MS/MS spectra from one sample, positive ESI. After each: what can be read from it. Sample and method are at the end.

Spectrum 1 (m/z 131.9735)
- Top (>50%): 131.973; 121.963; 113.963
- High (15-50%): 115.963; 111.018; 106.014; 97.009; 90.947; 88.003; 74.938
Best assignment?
Reads as inorganic or metal-containing ion. A better scan would help confirm this. (p = 0.76). Elutes at 604 s.

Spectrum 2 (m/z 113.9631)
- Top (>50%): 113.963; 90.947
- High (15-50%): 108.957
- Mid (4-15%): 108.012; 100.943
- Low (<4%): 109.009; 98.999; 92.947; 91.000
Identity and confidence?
Reads as inorganic or metal-containing ion. (p = 0.80). Elutes at 605 s.

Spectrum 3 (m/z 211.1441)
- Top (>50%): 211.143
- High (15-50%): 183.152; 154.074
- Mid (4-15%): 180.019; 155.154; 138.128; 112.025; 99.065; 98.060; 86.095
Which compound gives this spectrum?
Ion formula probably C11H19N2O2+. Elutes at 653 s.

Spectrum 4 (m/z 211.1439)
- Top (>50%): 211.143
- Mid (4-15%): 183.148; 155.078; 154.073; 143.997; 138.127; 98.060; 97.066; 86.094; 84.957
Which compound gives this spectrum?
Tentatively Cyclo(proline-leucine), CC(C)CC1NC(=O)C2CCCN2C1=O or a related isomer (C11H18N2O2, [M+H]+). Elutes at 617 s.

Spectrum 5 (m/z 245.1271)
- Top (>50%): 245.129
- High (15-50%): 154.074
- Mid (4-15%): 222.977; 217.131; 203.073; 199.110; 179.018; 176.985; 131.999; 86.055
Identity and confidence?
Composition C14H17N2O2+; not identified further. A better scan would help confirm this. Elutes at 658 s.

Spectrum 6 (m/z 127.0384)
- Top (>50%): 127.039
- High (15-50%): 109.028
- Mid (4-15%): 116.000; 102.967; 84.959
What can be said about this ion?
Composition C6H7O3+; not identified further. Elutes at 626 s.

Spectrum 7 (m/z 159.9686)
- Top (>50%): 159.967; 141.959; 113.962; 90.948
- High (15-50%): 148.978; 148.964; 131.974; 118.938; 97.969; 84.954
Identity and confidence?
Precursor loses CO to 131.974, CH2O2 to 113.962. Elutes at 605 s.

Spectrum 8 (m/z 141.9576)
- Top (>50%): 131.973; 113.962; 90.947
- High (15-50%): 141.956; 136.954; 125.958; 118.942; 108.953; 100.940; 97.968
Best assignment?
Reads as inorganic or metal-containing ion. (p = 0.80). Elutes at 609 s.

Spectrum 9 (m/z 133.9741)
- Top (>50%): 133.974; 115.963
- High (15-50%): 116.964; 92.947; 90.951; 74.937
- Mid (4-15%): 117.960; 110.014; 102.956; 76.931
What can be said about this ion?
Reads as inorganic or metal-containing ion. (p = 0.80). Elutes at 603 s.

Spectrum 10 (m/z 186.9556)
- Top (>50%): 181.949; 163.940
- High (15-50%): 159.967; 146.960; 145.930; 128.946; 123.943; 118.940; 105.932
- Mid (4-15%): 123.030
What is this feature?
Reads as inorganic or metal-containing ion. (p = 0.80). Elutes at 619 s.

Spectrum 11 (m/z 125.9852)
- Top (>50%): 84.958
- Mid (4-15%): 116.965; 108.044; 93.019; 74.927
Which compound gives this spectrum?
Probably not a sample metabolite as such: calcium adduct ion, CaC3H4NO2+. A better scan would help confirm this. (p = 0.64). Elutes at 619 s.

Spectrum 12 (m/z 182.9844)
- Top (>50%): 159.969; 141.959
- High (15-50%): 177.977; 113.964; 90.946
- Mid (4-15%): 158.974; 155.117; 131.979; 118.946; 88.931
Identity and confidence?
Reads as inorganic or metal-containing ion. A better scan would help confirm this. (p = 0.76). Elutes at 631 s.

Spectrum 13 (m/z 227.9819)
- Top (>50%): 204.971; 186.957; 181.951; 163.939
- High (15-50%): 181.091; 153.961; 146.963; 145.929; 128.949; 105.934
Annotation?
Reads as inorganic or metal-containing ion. A better scan would help confirm this. (p = 0.78). Elutes at 619 s.

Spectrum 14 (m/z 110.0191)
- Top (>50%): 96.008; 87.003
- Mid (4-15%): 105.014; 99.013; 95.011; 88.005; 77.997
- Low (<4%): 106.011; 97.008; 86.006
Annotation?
Probably not a sample metabolite as such: magnesium adduct ion, MgC2H7O2Na+. (p = 0.81). Elutes at 613 s.

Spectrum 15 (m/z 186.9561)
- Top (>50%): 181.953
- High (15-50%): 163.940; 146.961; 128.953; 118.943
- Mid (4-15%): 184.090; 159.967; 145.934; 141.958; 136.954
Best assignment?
Reads as inorganic or metal-containing ion. A better scan would help confirm this. (p = 0.78). Elutes at 653 s.

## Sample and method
Species named by the depositors: Homo sapiens
Acquired on: maXis
Sample: material: culture supernatant; setting: anaerobic; extract: SPE, 100% methanol elution; medium: reinforced clostridial medium; strain: Bifidobacterium breve EX336960VC18; method: C18 reverse phase, positive ESI, maXis Impact HD
Dataset: HMP cultures full set
Keywords: bacteria, cultures, gut
Accession: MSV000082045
